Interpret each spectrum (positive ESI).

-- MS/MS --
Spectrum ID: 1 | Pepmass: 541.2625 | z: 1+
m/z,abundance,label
85.0297,1,
86.0978,1,
89.0602,1,C4H9O2+ (piece *CCOCCO)
125.0614,1,
129.1039,1,
133.0875,1,
137.0597,1,C8H9O2+
151.0389,10,C8H7O3+
152.0444,1,
155.0720,1,
167.0723,1,
169.0518,1,
179.0716,1,
181.0494,9,C9H9O4+
182.0555,1,
193.0884,1,
205.0888,1,
219.1015,2,C13H15O3+
220.1080,1,
234.0900,1,
235.0968,1,C13H15O4+
249.1131,2,C14H17O4+
271.1299,2,C12H24KO4+
313.1052,1,
325.0974,1,
479.1882,1,C19H36KO11+ (C3H10O lost)
481.1715,1,
541.2615,100,C22H46KO12+ (precursor)
Result: [M+K]+ of C22H46O12, probably undecaethylene glycol, OCCOCCOCCOCCOCCOCCOCCOCCOCCOCCOCCO. Class: Organooxygen compounds. This ion alone may not settle the call. Eluted at 140 s.

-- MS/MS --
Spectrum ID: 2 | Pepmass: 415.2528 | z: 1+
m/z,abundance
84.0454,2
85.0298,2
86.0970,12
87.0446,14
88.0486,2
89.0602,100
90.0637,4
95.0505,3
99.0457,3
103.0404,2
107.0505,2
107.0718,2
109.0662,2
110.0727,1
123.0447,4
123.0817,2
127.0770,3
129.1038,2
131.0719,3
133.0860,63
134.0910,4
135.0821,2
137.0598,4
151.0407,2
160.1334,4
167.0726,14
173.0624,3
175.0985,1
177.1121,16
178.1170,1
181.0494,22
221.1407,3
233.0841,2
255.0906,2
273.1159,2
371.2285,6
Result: Small ions: 89.0602 C4H9O2+, 87.0446 C4H7O2+, 86.0970 C5H12N+. No confident formula. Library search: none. Eluted at 146 s.

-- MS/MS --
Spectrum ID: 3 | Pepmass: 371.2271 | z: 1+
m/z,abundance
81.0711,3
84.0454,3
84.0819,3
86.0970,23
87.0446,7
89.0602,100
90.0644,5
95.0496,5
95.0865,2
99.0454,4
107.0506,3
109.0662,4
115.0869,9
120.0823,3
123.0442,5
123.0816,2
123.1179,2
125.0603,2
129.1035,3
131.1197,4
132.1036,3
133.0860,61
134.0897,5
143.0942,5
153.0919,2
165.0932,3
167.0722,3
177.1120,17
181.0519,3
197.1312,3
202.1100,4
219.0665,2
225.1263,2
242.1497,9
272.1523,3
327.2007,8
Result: Small ions: 123.0442 C7H7O2+, 115.0869 C5H11N2O+, 89.0602 C4H9O2+, 87.0446 C4H7O2+, 86.0970 C5H12N+. No confident formula. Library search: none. Eluted at 137 s.

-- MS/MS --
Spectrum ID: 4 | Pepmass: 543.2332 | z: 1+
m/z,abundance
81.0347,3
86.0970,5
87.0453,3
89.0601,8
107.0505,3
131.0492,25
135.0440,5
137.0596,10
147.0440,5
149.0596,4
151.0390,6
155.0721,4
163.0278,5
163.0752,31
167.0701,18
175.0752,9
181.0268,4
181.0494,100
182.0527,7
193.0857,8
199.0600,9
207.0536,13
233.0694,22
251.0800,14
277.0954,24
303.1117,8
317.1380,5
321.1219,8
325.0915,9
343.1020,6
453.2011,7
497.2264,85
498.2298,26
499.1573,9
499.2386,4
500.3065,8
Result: Neutral losses: CH2O2 to 497.2264. Formula candidates: C28H35N2O9+ (score 0.81, explains 87%). Top candidate: [M+H]+ of C28H34N2O9. If C28H35N2O9+: assigned ions: 497.2264 C27H33N2O7+, 453.2011 C25H29N2O6+, 343.1020 C15H19O9+, 325.0915 C15H17O8+, 317.1380 C18H21O5+, 303.1117 C19H15N2O2+, 199.0600 C9H11O5+, 193.0857 C11H13O3+, 181.0494 C9H9O4+, 175.0752 C11H11O2+, 167.0701 C9H11O3+, 163.0752 C10H11O2+, 151.0390 C8H7O3+, 149.0596 C9H9O2+, 147.0440 C9H7O2+, 137.0596 C8H9O2+, 135.0440 C8H7O2+, 131.0492 C9H7O+, 89.0601 C4H9O2+, 86.0970 C5H12N+. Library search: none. Eluted at 135 s.

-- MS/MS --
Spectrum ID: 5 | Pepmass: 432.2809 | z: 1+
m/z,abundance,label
85.0298,5,
86.0970,4,
87.0445,11,C4H7O2+
89.0602,100,C4H9O2+ (piece *CCOCCO)
90.0636,6,
97.0296,2,
98.9769,3,
99.0456,3,
107.0714,2,
123.0444,4,C7H7O2+
131.0718,3,
133.0508,2,
133.0859,70,
134.0894,7,
145.0513,2,
151.0392,6,C8H7O3+
153.0558,2,
167.0703,5,C9H11O3+
175.0987,3,
177.1120,21,C8H17O4+ (piece *CCOCCOCCOCCO)
178.1181,2,
181.0522,8,
185.0807,4,C9H13O4+
221.0839,2,
221.1382,4,C10H21O5+ (piece *CCOCCOCCOCCOCCO)
249.1118,7,
283.1777,2,
303.0862,12,
311.1036,2,
320.1018,4,
327.2064,2,
352.1582,2,
371.2330,2,
403.1472,3,
415.2534,19,C18H39O10+ (NH3 lost)
416.2561,4,
Result: [M+NH4]+ of C18H38O10, probably Nonaethylene glycol, OCCOCCOCCOCCOCCOCCOCCOCCOCCO. Class: Organooxygen compounds. Eluted at 139 s.
Structure candidates for C18H38O10 [M+NH4]+, most likely first: 0.84 Nonaethylene glycol, OCCOCCOCCOCCOCCOCCOCCOCCOCCO | 0.16 not listed

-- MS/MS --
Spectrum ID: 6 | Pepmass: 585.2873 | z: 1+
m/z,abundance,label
86.0979,1,
87.0455,1,
89.0602,3,C4H9O2+
99.0454,1,
133.0861,2,
151.0405,1,
155.0722,1,
167.0723,1,
181.0494,15,C9H9O4+
182.0556,1,
199.0625,1,
233.0722,1,C15H14K+
249.1159,1,
277.1005,1,
293.1431,2,
325.0981,1,
343.1071,1,
541.2518,4,
585.2878,100,C24H50KO13+ (precursor)
Result: Tentatively dodecaethylene glycol, OCCOCCOCCOCCOCCOCCOCCOCCOCCOCCOCCOCCO (C24H50O13, [M+K]+). This ion alone may not settle the call. Eluted at 144 s.

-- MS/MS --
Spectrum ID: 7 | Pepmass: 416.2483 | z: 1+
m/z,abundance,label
86.0969,2,
87.0446,5,C4H7O2+
89.0602,100,C4H9O2+
90.0635,5,
107.0707,2,
117.0548,3,
131.0703,2,
133.0859,75,
134.0893,6,
161.0809,2,
167.0702,12,C9H11O3+
173.0595,2,
177.1120,22,C8H17O4+
178.1154,2,
181.0494,4,C9H9O4+
205.1066,8,C9H17O5+
206.1102,1,
221.1377,3,
233.0807,1,
239.1485,2,
249.1328,1,
255.0648,15,
256.0679,2,
283.1745,4,
327.2011,3,
371.2271,25,C16H35O9+ (CH3NO lost)
372.2304,6,
387.1443,1,
399.2216,9,C17H35O10+ (NH3 lost)
400.2256,2,
416.2456,1,C17H38NO10+ (precursor)
Result: Ion C17H38NO10+, likely [M+NH4]+ of C17H34O10; structure open. Eluted at 140 s.
Structure candidates for C17H34O10 [M+NH4]+, most likely first: 0.17 O=C(O)CCOCCOCCOCCOCCOCCOCCOCCO | 0.08 O=COCCOCCOCCOCCOCCOCCOCCOCCO (in silico) | 0.75 not listed

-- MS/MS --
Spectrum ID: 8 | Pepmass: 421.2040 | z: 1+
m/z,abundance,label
86.0968,2,
95.0494,1,
123.0441,2,C7H7O2+
131.0855,1,
137.0596,1,
139.0390,3,C7H7O3+
147.0443,1,
151.0387,1,
151.0753,1,
157.0645,1,
159.0805,3,C11H11O+
161.0961,2,C11H13O+
163.0751,2,C10H11O2+
165.0543,1,
165.0908,1,
167.0702,8,C9H11O3+
173.0597,1,
181.0494,1,
187.0757,3,C12H11O2+
189.0919,2,C12H13O2+
193.0854,2,
204.0782,1,
205.0841,1,
207.1017,1,
219.1008,2,C13H15O3+
221.1166,1,
231.1012,2,C14H15O3+
237.1113,1,
249.1119,39,C14H17O4+
250.1154,8,
290.1607,16,
291.0868,1,
291.1631,2,
331.1123,1,
375.1983,2,C16H32NaO8+ (CH2O2 lost)
421.2039,100,C17H34NaO10+ (precursor)
Result: Ion C17H34NaO10+, likely [M+Na]+ of C17H34O10; structure open. This ion alone may not settle the call. Eluted at 141 s.

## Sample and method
Species: Homo sapiens
MS platform: Q Exactive
Preparation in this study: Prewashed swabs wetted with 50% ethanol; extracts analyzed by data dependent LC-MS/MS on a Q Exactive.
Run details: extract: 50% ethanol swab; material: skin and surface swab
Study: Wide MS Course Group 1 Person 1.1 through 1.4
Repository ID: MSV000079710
